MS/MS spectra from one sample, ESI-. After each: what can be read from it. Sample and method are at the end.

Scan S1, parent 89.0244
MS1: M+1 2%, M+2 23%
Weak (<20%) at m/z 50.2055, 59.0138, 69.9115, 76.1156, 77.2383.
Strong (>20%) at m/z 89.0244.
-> The ion is C3H5O3-. This scan alone may not settle the call. Retention time: 2.5 min. CE 57.

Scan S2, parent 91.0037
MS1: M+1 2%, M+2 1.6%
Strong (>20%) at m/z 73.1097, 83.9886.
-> Best ion formula, uncertain: C2H3O4-. This scan alone may not settle the call. Much of the strong signal is not assigned to this ion. Retention time: 2.6 min. CE 57.

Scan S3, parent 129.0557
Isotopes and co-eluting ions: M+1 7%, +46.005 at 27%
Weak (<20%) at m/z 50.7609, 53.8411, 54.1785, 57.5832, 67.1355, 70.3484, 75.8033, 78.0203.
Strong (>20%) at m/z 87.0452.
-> Ion C6H9O3-, likely [M-H]- of C6H10O3; structure open. This scan alone may not settle the call. Estimated probability 0.72. Retention time: 2.6 min. CE 57.
Structure candidates for C6H10O3 [M-H]-, most likely first: 2-Oxohexanoic acid, CCCCC(=O)C(=O)O, p=0.28; 4-methyl-2-oxopentanoic acid, CC(C)CC(=O)C(=O)O, p=0.04; 2-(hydroxymethyl)pent-2-enoic acid, CCC=C(CO)C(=O)O, p=0.03; something else, p=0.65
Peak assignments: 87.0452 = C4H7O2-

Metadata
Species: Homo sapiens
MS platform: Thermo Q Exactive HF hybrid Orbitrap
Study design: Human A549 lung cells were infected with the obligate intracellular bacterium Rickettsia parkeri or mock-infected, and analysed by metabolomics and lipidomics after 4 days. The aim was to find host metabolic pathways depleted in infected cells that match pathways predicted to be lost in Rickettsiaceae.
Sample: material: A549 cells; treatment: mock infection (DMEM only); time: 4 days; strain: A549; genotype: Human
Title: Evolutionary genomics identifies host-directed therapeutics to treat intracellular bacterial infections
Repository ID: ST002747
